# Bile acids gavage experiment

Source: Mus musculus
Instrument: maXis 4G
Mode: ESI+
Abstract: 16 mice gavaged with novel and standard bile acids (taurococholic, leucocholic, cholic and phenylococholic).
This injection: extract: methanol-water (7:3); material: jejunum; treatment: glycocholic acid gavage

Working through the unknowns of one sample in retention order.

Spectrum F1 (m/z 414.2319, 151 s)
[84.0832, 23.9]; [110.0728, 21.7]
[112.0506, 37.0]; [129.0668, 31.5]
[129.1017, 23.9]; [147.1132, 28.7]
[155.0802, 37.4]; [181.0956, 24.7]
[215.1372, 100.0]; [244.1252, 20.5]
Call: Tentative composition C18H32N5O6+. A better scan would help confirm this.
Assigned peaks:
- 244.1252 C5H18N5O6+ (loss of C13H14)
- 155.0802 C5H9N5O+•
- 147.1132 C6H15N2O2+
- 129.1017 C6H13N2O+
- 129.0668 C5H9N2O2+
- 112.0506 C4H6N3O+

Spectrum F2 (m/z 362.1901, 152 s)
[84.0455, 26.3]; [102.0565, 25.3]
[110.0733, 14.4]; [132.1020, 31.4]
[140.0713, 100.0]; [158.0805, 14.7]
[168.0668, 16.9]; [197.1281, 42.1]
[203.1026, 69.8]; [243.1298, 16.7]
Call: C15H28N3O7+; most likely C15H27N3O7 as [M+H]+. No structure assigned.
Assigned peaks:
- 203.1026 C8H15N2O4+ (loss of C7H13NO3)
- 197.1281 C10H17N2O2+ (loss of C5H11NO5)
- 158.0805 C7H12NO3+
- 140.0713 C7H10NO2+
- 132.1020 C6H14NO2+
Structure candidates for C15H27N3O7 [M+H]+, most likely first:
- Thr-Glu-Leu, CC(C)CC(NC(=O)C(CCC(=O)O)NC(=O)C(N)C(C)O)C(=O)O, p=0.16
- Thr-Glu-Ile, CCC(C)C(NC(=O)C(CCC(=O)O)NC(=O)C(N)C(C)O)C(=O)O, p=0.14
- other, p=0.70

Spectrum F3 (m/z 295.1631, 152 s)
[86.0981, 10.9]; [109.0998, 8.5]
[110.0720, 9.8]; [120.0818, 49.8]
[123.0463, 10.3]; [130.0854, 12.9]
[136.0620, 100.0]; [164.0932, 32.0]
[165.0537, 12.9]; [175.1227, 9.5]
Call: Tentative composition C15H23N2O4+. A better scan would help confirm this.

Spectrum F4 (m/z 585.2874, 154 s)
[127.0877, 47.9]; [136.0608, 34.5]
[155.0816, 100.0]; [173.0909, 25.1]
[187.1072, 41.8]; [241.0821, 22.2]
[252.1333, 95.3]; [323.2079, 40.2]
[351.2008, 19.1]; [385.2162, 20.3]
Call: Tentative composition C25H41N6O10+. A better scan would help confirm this.
Assigned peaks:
- 187.1072 C8H15N2O3+
- 155.0816 C7H11N2O2+
- 136.0608 C4H10NO4+
Structure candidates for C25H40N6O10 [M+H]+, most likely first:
- CC(C)C(NC(=O)C1CCCN1C(=O)C1CCCN1C(=O)CN)C(=O)NC(CO)C(=O)NC(CCC(=O)O)C(=O)O (in silico), p=0.12
- other, p=0.88

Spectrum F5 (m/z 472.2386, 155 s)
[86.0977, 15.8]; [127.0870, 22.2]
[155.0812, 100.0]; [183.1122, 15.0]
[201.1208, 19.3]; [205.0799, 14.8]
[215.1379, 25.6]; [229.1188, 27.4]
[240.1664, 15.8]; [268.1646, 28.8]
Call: Fragments with one fitting formula: 127.0870 C6H11N2O+.

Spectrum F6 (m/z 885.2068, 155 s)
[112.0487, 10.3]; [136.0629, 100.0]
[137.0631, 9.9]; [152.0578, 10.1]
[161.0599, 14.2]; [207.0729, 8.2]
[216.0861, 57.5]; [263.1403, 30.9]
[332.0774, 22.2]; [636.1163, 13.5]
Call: Tentatively Cc1cn(C2CC(OP(=O)(O)OCC3OC(n4cnc5c(N)ncnc54)CC3OP(=O)(O)OCC3OC(n4cnc5c(=O)[nH]c(N)nc54)CC3O)C(CO)O2)c(=O)[nH]c1=O or a related isomer (C30H38N12O16P2, [M+H]+). Likely class: Pyrimidine nucleotides.
Structure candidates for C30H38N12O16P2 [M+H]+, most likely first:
- Cc1cn(C2CC(OP(=O)(O)OCC3OC(n4cnc5c(N)ncnc54)CC3OP(=O)(O)OCC3OC(n4cnc5c(=O)[nH]c(N)nc54)CC3O)C(CO)O2)c(=O)[nH]c1=O, p=0.34
- Cc1cn(C2CC(O)C(COP(=O)(O)OC3CC(n4cnc5c(=O)[nH]c(N)nc54)OC3COP(=O)(O)OC3CC(n4cnc5c(N)ncnc54)OC3CO)O2)c(=O)[nH]c1=O, p=0.16
- Cc1cn(C2CC(OP(=O)(O)OCC3OC(n4cnc5c(=O)[nH]c(N)nc54)CC3OP(=O)(O)OCC3OC(n4cnc5c(N)ncnc54)CC3O)C(CO)O2)c(=O)[nH]c1=O, p=0.13
- Cc1cn(C2CC(O)C(COP(=O)(O)OC3CC(n4cnc5c(N)ncnc54)OC3COP(=O)(O)OC3CC(n4cnc5c(=O)[nH]c(N)nc54)OC3CO)O2)c(=O)[nH]c1=O, p=0.06
- Cc1cn(C2CC(OP(=O)(O)OCC3OC(n4cnc5c(=O)[nH]c(N)nc54)CC3O)C(COP(=O)(O)OC3CC(n4cnc5c(N)ncnc54)OC3CO)O2)c(=O)[nH]c1=O, p=0.04
- other, p=0.27

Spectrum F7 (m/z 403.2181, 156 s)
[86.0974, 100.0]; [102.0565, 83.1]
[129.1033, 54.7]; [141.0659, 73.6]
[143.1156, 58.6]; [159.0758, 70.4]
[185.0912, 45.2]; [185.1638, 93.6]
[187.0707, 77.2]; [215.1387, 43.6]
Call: Tentative composition C17H31N4O7+. A better scan would help confirm this.
Assigned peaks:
- 215.1387 C10H19N2O3+ (loss of C7H12N2O4)
- 187.0707 C7H11N2O4+
- 185.0912 C8H13N2O3+
- 159.0758 C6H11N2O3+
- 141.0659 C6H9N2O2+
- 129.1033 C6H13N2O+
- 86.0974 C5H12N+

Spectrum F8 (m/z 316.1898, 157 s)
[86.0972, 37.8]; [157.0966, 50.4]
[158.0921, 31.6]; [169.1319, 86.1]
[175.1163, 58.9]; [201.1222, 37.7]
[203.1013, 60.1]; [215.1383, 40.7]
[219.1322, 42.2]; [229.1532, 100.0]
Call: Tentative composition C19H26NO3+. This spectrum alone may not be enough to confirm it. Some main peaks are unassigned, so the spectrum may be mixed.

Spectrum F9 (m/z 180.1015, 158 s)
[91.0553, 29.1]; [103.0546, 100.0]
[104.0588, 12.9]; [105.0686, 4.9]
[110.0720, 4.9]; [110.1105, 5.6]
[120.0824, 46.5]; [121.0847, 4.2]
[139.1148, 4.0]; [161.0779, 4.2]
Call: Tentative composition C10H14NO2+. Possibly formed in the source.
Assigned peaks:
- 103.0546 C8H7+ (loss of C2H7NO2)

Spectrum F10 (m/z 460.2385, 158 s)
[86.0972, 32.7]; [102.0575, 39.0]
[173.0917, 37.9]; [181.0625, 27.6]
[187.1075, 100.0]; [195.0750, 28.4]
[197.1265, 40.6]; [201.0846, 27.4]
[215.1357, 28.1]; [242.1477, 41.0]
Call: C19H34N5O8+; most likely C19H33N5O8 as [M+H]+. No structure assigned. A better scan would help confirm this.
Assigned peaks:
- 201.0846 C6H11N5O3+•
- 197.1265 C8H15N5O+•
- 195.0750 C7H9N5O2+•
- 187.1075 C8H15N2O3+
- 181.0625 C11H7N3+•
- 173.0917 C7H13N2O3+
- 86.0972 C5H12N+
Structure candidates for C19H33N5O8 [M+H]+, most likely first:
- CC(C)CC(NC(=O)C(CC(=O)O)NC(=O)C(CC(N)=O)NC(=O)C(N)C(C)C)C(=O)O, p=0.14
- CCC(C)C(NC(=O)C(CC(=O)O)NC(=O)C(CC(N)=O)NC(=O)C(N)C(C)C)C(=O)O (in silico), p=0.03
- other, p=0.83

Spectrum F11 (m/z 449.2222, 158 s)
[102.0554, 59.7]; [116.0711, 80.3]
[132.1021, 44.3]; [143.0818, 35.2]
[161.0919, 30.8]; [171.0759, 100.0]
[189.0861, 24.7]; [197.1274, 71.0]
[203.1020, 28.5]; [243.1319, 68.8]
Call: C18H33N4O9+; most likely C18H32N4O9 as [M+H]+. No structure assigned.
Assigned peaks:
- 203.1020 C8H15N2O4+
- 197.1274 C10H17N2O2+
- 189.0861 C7H13N2O4+
- 171.0759 C7H11N2O3+
- 161.0919 C6H13N2O3+
- 143.0818 C6H11N2O2+
- 132.1021 C6H14NO2+
- 116.0711 C5H10NO2+
- 102.0554 C4H8NO2+
Structure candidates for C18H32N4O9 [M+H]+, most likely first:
- CC(C)CC(NC(=O)C(CCC(=O)O)NC(=O)C(NC(=O)C(N)CO)C(C)O)C(=O)O (in silico), p=0.11
- CCC(C)C(NC(=O)C(CCC(=O)O)NC(=O)C(NC(=O)C(N)CO)C(C)O)C(=O)O (in silico), p=0.05
- other, p=0.84

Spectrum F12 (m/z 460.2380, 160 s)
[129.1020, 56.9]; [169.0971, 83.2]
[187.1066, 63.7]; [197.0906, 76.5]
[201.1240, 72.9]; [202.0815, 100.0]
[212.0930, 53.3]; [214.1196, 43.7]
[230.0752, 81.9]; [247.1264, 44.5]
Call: C19H34N5O8+; most likely C19H33N5O8 as [M+H]+. No structure assigned.
Assigned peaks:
- 214.1196 C9H16N3O3+
- 202.0815 C7H12N3O4+
- 201.1240 C9H17N2O3+
- 169.0971 C8H13N2O2+
- 129.1020 C6H13N2O+
Structure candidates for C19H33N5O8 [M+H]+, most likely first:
- CC(C)CC(NC(=O)C(CC(=O)O)NC(=O)C(CC(N)=O)NC(=O)C(N)C(C)C)C(=O)O, p=0.22
- CCC(C)C(NC(=O)C(CC(=O)O)NC(=O)C(CC(N)=O)NC(=O)C(N)C(C)C)C(=O)O (in silico), p=0.05
- other, p=0.73

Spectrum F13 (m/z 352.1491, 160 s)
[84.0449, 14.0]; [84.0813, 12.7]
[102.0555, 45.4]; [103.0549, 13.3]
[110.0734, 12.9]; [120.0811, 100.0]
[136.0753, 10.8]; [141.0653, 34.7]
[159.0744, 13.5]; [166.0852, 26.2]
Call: Tentatively Glu-Gly-Phe, NC(CCC(=O)O)C(=O)NCC(=O)NC(Cc1ccccc1)C(=O)O or a related isomer (C16H21N3O6, [M+H]+).
Assigned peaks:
- 141.0653 C6H9N2O2+
- 136.0753 C8H10NO+
- 120.0811 C8H10N+
- 103.0549 C8H7+
- 102.0555 C4H8NO2+
- 84.0813 C5H10N+
- 84.0449 C4H6NO+
Structure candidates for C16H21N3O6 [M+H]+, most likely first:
- Glu-Gly-Phe, NC(CCC(=O)O)C(=O)NCC(=O)NC(Cc1ccccc1)C(=O)O, p=0.23
- Gly-Glu-Phe, NCC(=O)NC(CCC(=O)O)C(=O)NC(Cc1ccccc1)C(=O)O, p=0.12
- Glu-Phe-Gly, NC(CCC(=O)O)C(=O)NC(Cc1ccccc1)C(=O)NCC(=O)O, p=0.05
- Phe-Gly-Glu, NC(Cc1ccccc1)C(=O)NCC(=O)NC(CCC(=O)O)C(=O)O, p=0.04
- other, p=0.56

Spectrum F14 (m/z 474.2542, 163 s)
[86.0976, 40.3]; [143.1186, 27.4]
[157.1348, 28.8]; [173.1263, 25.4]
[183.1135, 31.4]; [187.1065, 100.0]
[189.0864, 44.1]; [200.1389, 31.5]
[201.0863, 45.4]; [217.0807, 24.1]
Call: Fragments with one fitting formula: 143.1186 C7H15N2O+.

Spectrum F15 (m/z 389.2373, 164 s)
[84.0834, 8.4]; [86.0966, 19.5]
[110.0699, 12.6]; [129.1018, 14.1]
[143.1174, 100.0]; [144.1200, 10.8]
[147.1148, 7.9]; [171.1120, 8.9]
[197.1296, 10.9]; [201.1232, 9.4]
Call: C17H33N4O6+; most likely C17H32N4O6 as [M+H]+. No structure assigned. A better scan would help confirm this.
Assigned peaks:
- 201.1232 C9H17N2O3+ (loss of C8H16N2O3)
- 197.1296 C10H17N2O2+ (loss of C7H16N2O4)
- 171.1120 C8H15N2O2+
- 143.1174 C7H15N2O+
- 129.1018 C6H13N2O+
- 86.0966 C5H12N+
